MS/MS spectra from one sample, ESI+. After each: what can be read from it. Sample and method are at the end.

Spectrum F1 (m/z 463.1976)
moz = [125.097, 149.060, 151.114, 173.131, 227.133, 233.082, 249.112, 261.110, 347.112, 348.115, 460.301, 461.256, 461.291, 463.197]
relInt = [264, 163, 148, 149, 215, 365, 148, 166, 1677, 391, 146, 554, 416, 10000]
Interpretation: Best ion formula, uncertain: C22H32NaO9+. This scan alone may not settle the call. Retention 5.4 min.
Peak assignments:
- 125.097 C8H13O+
- 149.060 C9H9O2+
- 233.082 C13H13O4+
- 347.112 C16H20NaO7+
- 463.197 C22H32NaO9+ precursor

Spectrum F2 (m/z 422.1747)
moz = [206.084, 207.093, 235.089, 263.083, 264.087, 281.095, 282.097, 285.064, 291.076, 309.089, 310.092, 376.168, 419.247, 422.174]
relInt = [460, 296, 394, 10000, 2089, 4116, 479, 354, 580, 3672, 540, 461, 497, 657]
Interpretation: Likely formula C23H23N3O5 ([M+H]+, ion C23H24N3O5+). This scan alone may not settle the call. Retention 5.4 min.
Candidates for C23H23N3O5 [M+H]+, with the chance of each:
- CC(C)CC(NC(=O)c1cc2c([nH]c3ccccc32)c(-c2ccc(CO)o2)n1)C(=O)O (in silico) (0.09)
- CCC(C)C(NC(=O)c1cc2c([nH]c3ccccc32)c(-c2ccc(CO)o2)n1)C(=O)O (in silico) (0.07)
- not listed (0.84)
Peak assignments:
- 291.076 C17H11N2O3+
- 376.168 C22H22N3O3+ (CH2O2 lost)
- 422.174 C23H24N3O5+ precursor

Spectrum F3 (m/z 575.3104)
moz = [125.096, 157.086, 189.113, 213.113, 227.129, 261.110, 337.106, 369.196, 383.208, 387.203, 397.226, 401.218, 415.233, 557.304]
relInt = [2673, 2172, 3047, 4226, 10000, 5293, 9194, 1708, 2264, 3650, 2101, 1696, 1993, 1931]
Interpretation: Best ion formula, uncertain: C28H47O12+. Retention 5.5 min.
Peak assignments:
- 125.096 C8H13O+
- 157.086 C8H13O3+
- 189.113 C9H17O4+
- 213.113 C11H17O4+
- 227.129 C12H19O4+
- 261.110 C15H17O4+
- 383.208 C20H31O7+
- 387.203 C19H31O8+
- 397.226 C21H33O7+
- 401.218 C20H33O8+
- 415.233 C21H35O8+

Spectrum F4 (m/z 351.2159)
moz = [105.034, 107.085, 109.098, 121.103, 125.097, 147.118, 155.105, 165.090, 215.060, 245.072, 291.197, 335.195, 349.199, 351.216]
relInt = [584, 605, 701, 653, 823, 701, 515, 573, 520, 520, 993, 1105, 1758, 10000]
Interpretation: Best ion formula, uncertain: C20H31O5+. Retention 5.5 min.
Peak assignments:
- 105.034 C7H5O+
- 107.085 C8H11+
- 121.103 C9H13+
- 125.097 C8H13O+
- 147.118 C11H15+
- 155.105 C9H15O2+
- 165.090 C10H13O2+
- 291.197 C18H27O3+ (C2H4O2 lost)
- 351.216 C20H31O5+ precursor

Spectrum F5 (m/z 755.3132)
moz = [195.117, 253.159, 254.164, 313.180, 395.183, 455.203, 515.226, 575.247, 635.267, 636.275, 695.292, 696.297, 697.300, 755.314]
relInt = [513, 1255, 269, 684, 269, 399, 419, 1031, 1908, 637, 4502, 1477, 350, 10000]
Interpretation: Best ion formula, uncertain: C34H52NaO17+. Retention 5.5 min.
Peak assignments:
- 455.203 C24H32NaO7+
- 575.247 C28H40NaO11+
- 755.314 C34H52NaO17+ precursor

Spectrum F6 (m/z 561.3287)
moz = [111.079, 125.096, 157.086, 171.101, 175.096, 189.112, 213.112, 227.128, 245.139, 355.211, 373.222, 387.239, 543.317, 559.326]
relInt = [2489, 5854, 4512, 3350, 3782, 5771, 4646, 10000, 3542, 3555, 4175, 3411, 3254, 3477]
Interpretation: Best ion formula, uncertain: C28H49O11+. Retention 5.5 min.
Peak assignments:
- 111.079 C7H11O+
- 125.096 C8H13O+
- 157.086 C8H13O3+
- 171.101 C9H15O3+
- 175.096 C8H15O4+
- 189.112 C9H17O4+
- 213.112 C11H17O4+
- 227.128 C12H19O4+
- 245.139 C12H21O5+
- 355.211 C19H31O6+
- 373.222 C19H33O7+
- 387.239 C20H35O7+
- 543.317 C28H47O10+ (H2O lost)

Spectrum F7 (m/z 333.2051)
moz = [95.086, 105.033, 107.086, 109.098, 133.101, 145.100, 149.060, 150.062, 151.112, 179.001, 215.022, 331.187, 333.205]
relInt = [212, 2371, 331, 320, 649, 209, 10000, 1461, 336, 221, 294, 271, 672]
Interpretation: Best ion formula, uncertain: C20H29O4+. This scan alone may not settle the call. Retention 5.6 min.
Peak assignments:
- 105.033 C7H5O+
- 133.101 C10H13+
- 149.060 C9H9O2+
- 333.205 C20H29O4+ precursor

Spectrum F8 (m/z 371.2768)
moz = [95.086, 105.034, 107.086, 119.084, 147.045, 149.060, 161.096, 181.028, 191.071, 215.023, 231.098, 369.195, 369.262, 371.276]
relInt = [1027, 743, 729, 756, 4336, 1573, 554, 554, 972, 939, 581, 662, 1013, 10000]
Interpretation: Best ion formula, uncertain: C21H39O5+. This scan alone may not settle the call. Retention 5.6 min.
Peak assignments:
- 95.086 C7H11+
- 105.034 C7H5O+
- 107.086 C8H11+
- 147.045 C9H7O2+
- 149.060 C9H9O2+
- 161.096 C11H13O+
- 371.276 C21H39O5+ precursor

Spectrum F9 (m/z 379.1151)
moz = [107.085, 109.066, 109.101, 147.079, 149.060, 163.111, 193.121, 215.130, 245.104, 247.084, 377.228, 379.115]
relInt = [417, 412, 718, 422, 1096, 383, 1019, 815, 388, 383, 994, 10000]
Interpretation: Best ion formula, uncertain: C20H20NaO6+. This scan alone may not settle the call. Retention 5.6 min.

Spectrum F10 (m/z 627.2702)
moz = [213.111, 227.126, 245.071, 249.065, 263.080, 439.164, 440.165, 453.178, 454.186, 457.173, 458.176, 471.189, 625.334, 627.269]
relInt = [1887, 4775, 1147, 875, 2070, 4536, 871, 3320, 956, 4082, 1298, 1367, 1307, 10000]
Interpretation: Best ion formula, uncertain: C36H39N2O8+. This ion alone may not settle the call. Retention 5.6 min.
Peak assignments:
- 245.071 C16H9N2O+
- 249.065 C15H9N2O2+
- 439.164 C27H23N2O4+
- 453.178 C28H25N2O4+
- 454.186 C25H28NO7+
- 457.173 C27H25N2O5+
- 471.189 C28H27N2O5+
- 627.269 C36H39N2O8+ precursor

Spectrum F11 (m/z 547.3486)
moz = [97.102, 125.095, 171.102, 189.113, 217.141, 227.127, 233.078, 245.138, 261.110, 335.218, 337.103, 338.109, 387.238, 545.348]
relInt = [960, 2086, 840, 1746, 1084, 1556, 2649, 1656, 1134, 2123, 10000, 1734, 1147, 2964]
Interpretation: Best ion formula, uncertain: C28H51O10+. This scan alone may not settle the call. Retention 5.6 min.

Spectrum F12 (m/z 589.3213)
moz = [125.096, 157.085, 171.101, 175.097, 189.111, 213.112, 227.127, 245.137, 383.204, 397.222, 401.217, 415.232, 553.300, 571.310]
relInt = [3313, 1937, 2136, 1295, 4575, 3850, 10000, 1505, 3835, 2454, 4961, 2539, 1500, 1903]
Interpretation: Best ion formula, uncertain: C29H49O12+. Retention 5.7 min.
Peak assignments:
- 125.096 C8H13O+
- 157.085 C8H13O3+
- 171.101 C9H15O3+
- 175.097 C8H15O4+
- 189.111 C9H17O4+
- 213.112 C11H17O4+
- 227.127 C12H19O4+
- 245.137 C12H21O5+
- 383.204 C20H31O7+
- 397.222 C21H33O7+
- 401.217 C20H33O8+
- 415.232 C21H35O8+
- 553.300 C29H45O10+ (2 H2O lost)
- 571.310 C29H47O11+ (H2O lost)

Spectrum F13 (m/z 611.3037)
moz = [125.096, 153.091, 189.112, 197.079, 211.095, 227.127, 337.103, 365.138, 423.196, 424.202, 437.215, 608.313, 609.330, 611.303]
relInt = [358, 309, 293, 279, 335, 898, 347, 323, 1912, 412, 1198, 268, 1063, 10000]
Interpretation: Best ion formula, uncertain: C29H48NaO12+. Retention 5.7 min.
Peak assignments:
- 153.091 C9H13O2+
- 189.112 C9H17O4+
- 197.079 C8H14NaO4+
- 423.196 C20H32NaO8+
- 611.303 C29H48NaO12+ precursor

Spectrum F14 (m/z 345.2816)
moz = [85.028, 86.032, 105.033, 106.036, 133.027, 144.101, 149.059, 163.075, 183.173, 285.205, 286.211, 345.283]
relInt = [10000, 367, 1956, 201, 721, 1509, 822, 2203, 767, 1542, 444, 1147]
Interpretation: Best ion formula, uncertain: C19H38NO4+. The selected precursor is its M+1 isotope peak. Retention 5.7 min.

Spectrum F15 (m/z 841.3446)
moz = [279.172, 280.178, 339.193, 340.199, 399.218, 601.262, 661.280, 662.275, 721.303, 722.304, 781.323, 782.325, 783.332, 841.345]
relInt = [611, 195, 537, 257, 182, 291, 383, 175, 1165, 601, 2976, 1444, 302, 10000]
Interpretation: Losses from the precursor: C2H4O2 to 781.323, C6H12O6 to 661.280. Retention 5.7 min.

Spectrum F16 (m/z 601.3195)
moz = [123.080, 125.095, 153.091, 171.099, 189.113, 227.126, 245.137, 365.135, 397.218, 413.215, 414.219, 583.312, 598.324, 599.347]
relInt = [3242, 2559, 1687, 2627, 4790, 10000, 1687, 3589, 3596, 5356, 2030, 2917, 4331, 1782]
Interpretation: Likely formula C30H48O12 ([M+H]+, ion C30H49O12+). This scan alone may not settle the call. Retention 5.7 min.
Peak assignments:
- 123.080 C8H11O+
- 125.095 C8H13O+
- 153.091 C9H13O2+
- 189.113 C9H17O4+
- 227.126 C12H19O4+
- 245.137 C12H21O5+
- 397.218 C21H33O7+
- 413.215 C21H33O8+
- 583.312 C30H47O11+ (H2O lost)

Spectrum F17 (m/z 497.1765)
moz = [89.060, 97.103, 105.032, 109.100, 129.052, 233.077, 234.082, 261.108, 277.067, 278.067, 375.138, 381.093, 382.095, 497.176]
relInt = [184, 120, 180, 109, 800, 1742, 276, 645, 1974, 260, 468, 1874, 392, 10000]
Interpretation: Likely formula C25H30O9 ([M+Na]+, ion C25H30NaO9+). Retention 5.7 min.
Peak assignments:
- 89.060 C4H9O2+
- 97.103 C7H13+
- 129.052 C4H10NaO3+
- 233.077 C11H14NaO4+
- 261.108 C13H18NaO4+
- 277.067 C12H14NaO6+
- 375.138 C18H24NaO7+
- 381.093 C19H18NaO7+
- 497.176 C25H30NaO9+ precursor

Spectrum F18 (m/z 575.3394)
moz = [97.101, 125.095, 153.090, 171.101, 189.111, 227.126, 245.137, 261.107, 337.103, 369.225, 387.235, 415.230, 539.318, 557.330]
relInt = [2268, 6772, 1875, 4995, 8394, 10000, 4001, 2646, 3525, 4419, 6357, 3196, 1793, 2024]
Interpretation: Best ion formula, uncertain: C29H51O11+. Retention 5.7 min.
Peak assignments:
- 97.101 C7H13+
- 125.095 C8H13O+
- 153.090 C9H13O2+
- 171.101 C9H15O3+
- 189.111 C9H17O4+
- 227.126 C12H19O4+
- 245.137 C12H21O5+
- 369.225 C20H33O6+
- 387.235 C20H35O7+
- 415.230 C21H35O8+
- 539.318 C29H47O9+ (2 H2O lost)
- 557.330 C29H49O10+ (H2O lost)

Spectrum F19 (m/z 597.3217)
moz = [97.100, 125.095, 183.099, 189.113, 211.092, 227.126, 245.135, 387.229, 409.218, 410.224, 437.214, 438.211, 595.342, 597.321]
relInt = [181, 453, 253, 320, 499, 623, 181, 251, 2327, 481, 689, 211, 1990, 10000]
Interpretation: Best ion formula, uncertain: C29H50NaO11+. Retention 5.7 min.
Peak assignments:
- 97.100 C7H13+
- 183.099 C8H16NaO3+
- 189.113 C9H17O4+
- 211.092 C9H16NaO4+
- 409.218 C20H34NaO7+
- 437.214 C21H34NaO8+
- 597.321 C29H50NaO11+ precursor

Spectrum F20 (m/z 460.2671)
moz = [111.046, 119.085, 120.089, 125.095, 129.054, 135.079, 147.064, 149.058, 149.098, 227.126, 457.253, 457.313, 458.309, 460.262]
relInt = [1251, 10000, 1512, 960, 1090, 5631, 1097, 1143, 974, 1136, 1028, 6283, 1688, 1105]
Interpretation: Best ion formula, uncertain: C26H38NO6+. This scan alone may not settle the call. Retention 5.8 min.

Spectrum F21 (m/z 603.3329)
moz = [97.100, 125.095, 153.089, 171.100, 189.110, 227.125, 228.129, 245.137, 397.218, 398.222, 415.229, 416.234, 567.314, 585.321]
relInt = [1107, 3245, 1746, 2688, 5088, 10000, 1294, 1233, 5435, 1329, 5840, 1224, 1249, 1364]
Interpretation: Composition C30H51O12+; not identified further. This ion alone may not settle the call. Retention 5.8 min.
Peak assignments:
- 97.100 C7H13+
- 125.095 C8H13O+
- 171.100 C9H15O3+
- 245.137 C12H21O5+
- 397.218 C21H33O7+
- 415.229 C21H35O8+
- 567.314 C30H47O10+ (2 H2O lost)
- 585.321 C30H49O11+ (H2O lost)

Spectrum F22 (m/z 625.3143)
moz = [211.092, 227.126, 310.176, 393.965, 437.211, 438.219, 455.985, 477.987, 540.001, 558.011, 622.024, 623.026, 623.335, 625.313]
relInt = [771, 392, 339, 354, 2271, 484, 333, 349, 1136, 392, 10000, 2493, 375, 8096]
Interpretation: Best ion formula, uncertain: C30H50NaO12+. This scan alone may not settle the call. Some main peaks are unassigned, so the spectrum may be mixed. Retention 5.8 min.

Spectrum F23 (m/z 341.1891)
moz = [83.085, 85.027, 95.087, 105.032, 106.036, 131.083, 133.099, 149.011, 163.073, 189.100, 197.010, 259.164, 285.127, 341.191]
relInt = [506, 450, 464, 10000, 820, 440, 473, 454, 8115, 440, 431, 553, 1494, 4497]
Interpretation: Losses from the precursor: C4H8 to 285.127. Small ions: 83.085 C6H11+. Retention 5.9 min.

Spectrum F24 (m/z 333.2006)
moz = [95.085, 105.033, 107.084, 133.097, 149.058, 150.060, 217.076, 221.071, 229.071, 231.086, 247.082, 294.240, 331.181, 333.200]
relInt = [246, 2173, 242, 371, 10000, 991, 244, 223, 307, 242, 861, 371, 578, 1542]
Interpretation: Best ion formula, uncertain: C18H30NaO4+. This ion alone may not settle the call. Retention 5.9 min.
Peak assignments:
- 149.058 C7H10NaO2+

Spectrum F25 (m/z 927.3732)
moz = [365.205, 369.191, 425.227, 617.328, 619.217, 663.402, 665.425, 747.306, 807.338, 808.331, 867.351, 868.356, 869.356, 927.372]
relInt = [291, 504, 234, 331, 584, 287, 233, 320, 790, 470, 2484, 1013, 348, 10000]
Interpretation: Losses from the precursor: C2H4O2 to 867.351, C6H12O6 to 747.306. Retention 6.0 min.

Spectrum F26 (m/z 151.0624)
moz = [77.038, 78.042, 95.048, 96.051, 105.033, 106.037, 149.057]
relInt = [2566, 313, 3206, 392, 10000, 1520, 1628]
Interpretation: Likely formula C6H6N4O ([M+H]+, ion C6H7N4O+). This scan alone may not settle the call. Retention 6.0 min.

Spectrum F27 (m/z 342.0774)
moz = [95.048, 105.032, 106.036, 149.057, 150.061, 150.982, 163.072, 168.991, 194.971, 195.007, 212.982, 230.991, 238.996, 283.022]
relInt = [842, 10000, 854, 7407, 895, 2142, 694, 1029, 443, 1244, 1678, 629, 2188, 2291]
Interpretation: Probably not a sample metabolite as such: calcium adduct ion, CaC17H19N2OCl+. Retention 6.0 min.

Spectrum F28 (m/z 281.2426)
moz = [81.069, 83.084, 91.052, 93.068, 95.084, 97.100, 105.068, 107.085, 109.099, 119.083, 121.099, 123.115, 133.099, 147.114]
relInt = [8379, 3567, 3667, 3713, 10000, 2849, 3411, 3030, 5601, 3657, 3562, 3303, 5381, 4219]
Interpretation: Small ions: 97.100 C7H13+. Retention 6.1 min.

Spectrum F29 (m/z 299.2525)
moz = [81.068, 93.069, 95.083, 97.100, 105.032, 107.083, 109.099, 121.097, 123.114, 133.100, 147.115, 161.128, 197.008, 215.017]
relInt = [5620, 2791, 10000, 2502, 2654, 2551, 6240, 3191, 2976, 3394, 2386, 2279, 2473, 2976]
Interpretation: Small ions: 97.100 C7H13+. Retention 6.1 min.

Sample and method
Organism: Homo sapiens
Acquired on: maXis
Preparation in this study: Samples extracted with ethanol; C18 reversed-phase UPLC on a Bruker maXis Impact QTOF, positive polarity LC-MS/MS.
Material: feces
Clinical group: healthy late preterm infant
Method: C18 RP-UPLC maXis Impact positive mode
Tags: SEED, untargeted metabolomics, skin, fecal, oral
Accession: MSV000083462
